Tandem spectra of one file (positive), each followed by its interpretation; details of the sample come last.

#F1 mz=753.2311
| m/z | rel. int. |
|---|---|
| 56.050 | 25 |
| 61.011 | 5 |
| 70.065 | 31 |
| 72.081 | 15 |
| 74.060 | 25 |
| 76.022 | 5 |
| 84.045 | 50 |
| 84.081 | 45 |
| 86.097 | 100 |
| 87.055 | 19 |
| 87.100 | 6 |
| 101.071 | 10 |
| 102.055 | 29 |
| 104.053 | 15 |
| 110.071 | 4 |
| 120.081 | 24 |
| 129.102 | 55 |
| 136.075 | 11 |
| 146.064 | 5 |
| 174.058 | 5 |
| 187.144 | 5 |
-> Small ions: 129.102 C6H13N2O+, 120.081 C8H10N+, 102.055 C4H8NO2+, 101.071 C4H9N2O+, 87.055 C3H7N2O+, 86.097 C5H12N+, 84.081 C5H10N+, 84.045 C4H6NO+, 74.060 C3H8NO+, 72.081 C4H10N+, 70.065 C4H8N+, 56.050 C3H6N+. Possible markers: 120.081 (phenylalanine immonium), 86.097 (leucine or isoleucine immonium), 84.081 (lysine or pipecolate immonium). No confident formula. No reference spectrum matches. Retention time: 4.3 min.

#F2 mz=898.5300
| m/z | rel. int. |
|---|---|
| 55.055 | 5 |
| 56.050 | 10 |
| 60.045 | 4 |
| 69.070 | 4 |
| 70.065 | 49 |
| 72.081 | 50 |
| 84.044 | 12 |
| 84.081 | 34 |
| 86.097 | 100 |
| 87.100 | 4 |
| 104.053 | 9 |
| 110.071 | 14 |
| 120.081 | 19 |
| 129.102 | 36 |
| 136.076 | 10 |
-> Small ions: 136.076 C8H10NO+, 129.102 C6H13N2O+, 120.081 C8H10N+, 110.071 C5H8N3+, 86.097 C5H12N+, 84.081 C5H10N+, 84.044 C4H6NO+, 72.081 C4H10N+, 70.065 C4H8N+, 56.050 C3H6N+. Possible markers: 120.081 (phenylalanine immonium), 86.097 (leucine or isoleucine immonium), 84.081 (lysine or pipecolate immonium). No confident formula. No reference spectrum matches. Retention time: 5.6 min.

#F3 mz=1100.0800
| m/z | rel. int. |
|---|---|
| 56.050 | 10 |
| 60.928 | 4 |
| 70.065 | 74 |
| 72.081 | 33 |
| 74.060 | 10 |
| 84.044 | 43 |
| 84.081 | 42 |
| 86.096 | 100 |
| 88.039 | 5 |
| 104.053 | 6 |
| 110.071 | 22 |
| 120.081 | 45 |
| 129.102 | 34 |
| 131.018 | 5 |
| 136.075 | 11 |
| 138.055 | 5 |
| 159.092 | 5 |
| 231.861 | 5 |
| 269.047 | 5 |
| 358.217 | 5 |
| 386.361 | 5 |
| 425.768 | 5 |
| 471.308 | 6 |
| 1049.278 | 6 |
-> Small ions: 159.092 C10H11N2+, 138.055 C7H8NO2+, 120.081 C8H10N+, 110.071 C5H8N3+, 88.039 C3H6NO2+, 86.096 C5H12N+, 84.081 C5H10N+, 84.044 C4H6NO+, 74.060 C3H8NO+, 72.081 C4H10N+, 70.065 C4H8N+, 56.050 C3H6N+. Possible markers: 120.081 (phenylalanine immonium), 110.071 (histidine immonium), 86.096 (leucine or isoleucine immonium). No confident formula. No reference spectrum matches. Retention time: 5.0 min.

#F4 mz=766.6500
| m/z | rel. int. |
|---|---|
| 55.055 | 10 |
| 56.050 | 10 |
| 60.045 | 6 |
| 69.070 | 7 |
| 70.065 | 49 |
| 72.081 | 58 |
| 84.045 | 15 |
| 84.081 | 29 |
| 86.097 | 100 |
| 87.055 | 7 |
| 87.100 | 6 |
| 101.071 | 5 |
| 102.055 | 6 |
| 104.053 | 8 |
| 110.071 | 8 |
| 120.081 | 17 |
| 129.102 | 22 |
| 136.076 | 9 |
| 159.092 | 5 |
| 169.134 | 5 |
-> Small ions: 136.076 C8H10NO+, 129.102 C6H13N2O+, 120.081 C8H10N+, 110.071 C5H8N3+, 102.055 C4H8NO2+, 87.055 C3H7N2O+, 86.097 C5H12N+, 84.081 C5H10N+, 84.045 C4H6NO+, 72.081 C4H10N+, 70.065 C4H8N+, 69.070 C5H9+, 60.045 C2H6NO+, 56.050 C3H6N+, 55.055 C4H7+. Possible markers: 120.081 (phenylalanine immonium), 86.097 (leucine or isoleucine immonium), 84.081 (lysine or pipecolate immonium). No confident formula. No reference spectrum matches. Retention time: 5.4 min.

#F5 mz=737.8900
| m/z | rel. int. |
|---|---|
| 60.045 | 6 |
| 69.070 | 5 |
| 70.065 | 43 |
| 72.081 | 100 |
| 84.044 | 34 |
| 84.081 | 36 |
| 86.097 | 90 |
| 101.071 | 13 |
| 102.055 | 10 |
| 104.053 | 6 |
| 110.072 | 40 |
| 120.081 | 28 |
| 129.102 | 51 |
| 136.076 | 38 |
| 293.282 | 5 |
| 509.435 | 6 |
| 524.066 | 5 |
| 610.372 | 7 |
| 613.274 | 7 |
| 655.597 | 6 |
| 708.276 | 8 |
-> Small ions: 136.076 C8H10NO+, 129.102 C6H13N2O+, 120.081 C8H10N+, 110.072 C5H8N3+, 102.055 C4H8NO2+, 101.071 C4H9N2O+, 86.097 C5H12N+, 84.081 C5H10N+, 84.044 C4H6NO+, 72.081 C4H10N+, 70.065 C4H8N+, 69.070 C5H9+, 60.045 C2H6NO+. Possible markers: 136.076 (tyrosine immonium), 120.081 (phenylalanine immonium), 110.072 (histidine immonium). No confident formula. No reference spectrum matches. Retention time: 3.9 min.

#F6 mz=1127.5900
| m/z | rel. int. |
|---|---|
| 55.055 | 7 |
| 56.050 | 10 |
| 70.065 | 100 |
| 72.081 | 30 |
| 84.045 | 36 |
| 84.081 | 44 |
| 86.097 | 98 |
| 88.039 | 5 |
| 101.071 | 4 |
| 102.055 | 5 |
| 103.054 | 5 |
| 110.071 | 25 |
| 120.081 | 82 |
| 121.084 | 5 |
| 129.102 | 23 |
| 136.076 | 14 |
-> Small ions: 136.076 C8H10NO+, 120.081 C8H10N+, 110.071 C5H8N3+, 86.097 C5H12N+, 84.081 C5H10N+, 84.045 C4H6NO+, 72.081 C4H10N+, 70.065 C4H8N+, 56.050 C3H6N+, 55.055 C4H7+. Possible markers: 120.081 (phenylalanine immonium), 110.071 (histidine immonium), 86.097 (leucine or isoleucine immonium). No confident formula. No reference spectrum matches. Retention time: 4.6 min.

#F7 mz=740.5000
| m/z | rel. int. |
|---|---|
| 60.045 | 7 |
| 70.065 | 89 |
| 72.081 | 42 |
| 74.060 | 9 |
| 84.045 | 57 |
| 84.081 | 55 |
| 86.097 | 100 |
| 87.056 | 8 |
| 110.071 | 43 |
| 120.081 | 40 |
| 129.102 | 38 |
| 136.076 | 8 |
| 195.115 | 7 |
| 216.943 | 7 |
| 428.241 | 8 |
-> Small ions: 136.076 C8H10NO+, 129.102 C6H13N2O+, 120.081 C8H10N+, 110.071 C5H8N3+, 87.056 C3H7N2O+, 86.097 C5H12N+, 84.081 C5H10N+, 84.045 C4H6NO+, 74.060 C3H8NO+, 72.081 C4H10N+, 70.065 C4H8N+, 60.045 C2H6NO+. Possible markers: 120.081 (phenylalanine immonium), 110.071 (histidine immonium), 86.097 (leucine or isoleucine immonium). No confident formula. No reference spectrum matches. Retention time: 4.5 min.

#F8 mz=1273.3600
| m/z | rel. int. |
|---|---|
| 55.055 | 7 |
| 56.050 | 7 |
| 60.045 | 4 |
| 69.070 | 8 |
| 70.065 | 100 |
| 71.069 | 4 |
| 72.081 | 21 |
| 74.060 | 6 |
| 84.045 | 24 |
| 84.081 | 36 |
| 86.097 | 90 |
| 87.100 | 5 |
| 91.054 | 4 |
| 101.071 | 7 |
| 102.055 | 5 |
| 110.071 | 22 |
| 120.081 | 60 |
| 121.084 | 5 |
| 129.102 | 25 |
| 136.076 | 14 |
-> Small ions: 136.076 C8H10NO+, 129.102 C6H13N2O+, 120.081 C8H10N+, 110.071 C5H8N3+, 102.055 C4H8NO2+, 101.071 C4H9N2O+, 86.097 C5H12N+, 84.081 C5H10N+, 84.045 C4H6NO+, 74.060 C3H8NO+, 72.081 C4H10N+, 70.065 C4H8N+, 69.070 C5H9+, 56.050 C3H6N+, 55.055 C4H7+. Possible markers: 120.081 (phenylalanine immonium), 110.071 (histidine immonium), 86.097 (leucine or isoleucine immonium). No confident formula. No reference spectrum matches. Retention time: 4.6 min.

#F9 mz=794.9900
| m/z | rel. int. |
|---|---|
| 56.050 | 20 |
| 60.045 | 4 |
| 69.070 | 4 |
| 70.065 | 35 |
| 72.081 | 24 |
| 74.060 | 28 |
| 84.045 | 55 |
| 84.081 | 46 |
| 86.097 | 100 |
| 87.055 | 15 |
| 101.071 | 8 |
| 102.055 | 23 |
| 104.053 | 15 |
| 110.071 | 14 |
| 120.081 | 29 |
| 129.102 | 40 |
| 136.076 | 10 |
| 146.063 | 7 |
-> Small ions: 136.076 C8H10NO+, 129.102 C6H13N2O+, 120.081 C8H10N+, 110.071 C5H8N3+, 102.055 C4H8NO2+, 101.071 C4H9N2O+, 87.055 C3H7N2O+, 86.097 C5H12N+, 84.081 C5H10N+, 84.045 C4H6NO+, 74.060 C3H8NO+, 72.081 C4H10N+, 70.065 C4H8N+, 56.050 C3H6N+. Possible markers: 120.081 (phenylalanine immonium), 86.097 (leucine or isoleucine immonium), 84.081 (lysine or pipecolate immonium). No confident formula. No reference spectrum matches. Retention time: 4.4 min.

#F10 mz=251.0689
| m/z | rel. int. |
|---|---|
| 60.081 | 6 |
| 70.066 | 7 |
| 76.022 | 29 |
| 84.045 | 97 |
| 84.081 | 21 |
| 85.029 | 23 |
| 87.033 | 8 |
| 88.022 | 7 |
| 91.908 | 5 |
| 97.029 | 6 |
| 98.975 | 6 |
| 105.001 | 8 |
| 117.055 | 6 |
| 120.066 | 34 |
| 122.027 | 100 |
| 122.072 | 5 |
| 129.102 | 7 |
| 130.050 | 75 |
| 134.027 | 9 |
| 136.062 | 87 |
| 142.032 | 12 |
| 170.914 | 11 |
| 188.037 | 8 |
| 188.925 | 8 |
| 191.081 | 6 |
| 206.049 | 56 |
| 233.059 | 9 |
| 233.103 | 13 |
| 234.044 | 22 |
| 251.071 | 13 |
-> [M+H]+ of C8H14N2O5S, probably gamma-Glutamylcysteine, NC(CCC(=O)NC(CS)C(=O)O)C(=O)O. Class: Carboxylic acids and derivatives. (p = 0.81). Retention time: 0.4 min.
Peak assignments: 60.081 C3H10N+ (loss of C5H5NO5S) | 70.066 C4H8N+ (loss of C4H7NO5S) | 76.022 C2H6NS+ (loss of C6H9NO5) | 84.045 C4H6NO+ (loss of C4H9NO4S) | 84.081 C5H10N+ (loss of C3H5NO5S) | 85.029 C4H5O2+ (loss of C4H10N2O3S) | 88.022 C3H6NS+ (loss of C5H9NO5) | 97.029 C5H5O2+ (loss of C3H10N2O3S) | 98.975 H3O4S+ (loss of C8H12N2O) | 105.001 C3H5O2S+ (loss of C5H10N2O3) | 117.055 C5H9O3+ (loss of C3H6N2O2S) | 120.066 C4H10NO3+ (loss of C4H5NO2S) | 122.027 C3H8NO2S+ (loss of C5H7NO3) | 129.102 C6H13N2O+ (loss of C2H2O4S) | 130.050 C5H8NO3+ (*C(=O)CCC(N)C(=O)O) | 134.027 C4H8NO2S+ (loss of C4H7NO3) | 142.032 C6H8NOS+ (loss of C2H7NO4) | 188.037 C7H10NO3S+ (loss of CH5NO2) | 206.049 C7H12NO4S+ (loss of CH3NO) | 233.059 C8H13N2O4S+ (loss of H2O) | 234.044 C8H12NO5S+ (loss of NH3) | 251.071 precursor
Possible structures for C8H14N2O5S [M+H]+ (probability): gamma-Glutamylcysteine, NC(CCC(=O)NC(CS)C(=O)O)C(=O)O (0.81) | not listed (0.19)

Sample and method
Organism: Mus musculus
Mass spectrometer: Q Exactive
Preparation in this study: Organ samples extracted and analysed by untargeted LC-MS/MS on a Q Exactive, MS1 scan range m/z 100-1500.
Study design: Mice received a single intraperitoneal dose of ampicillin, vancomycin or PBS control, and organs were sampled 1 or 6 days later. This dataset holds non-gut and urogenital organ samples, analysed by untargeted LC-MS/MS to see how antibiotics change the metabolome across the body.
Sample: sex: female; material: lung
Title: ABX 3D Mouse Plates 22-28
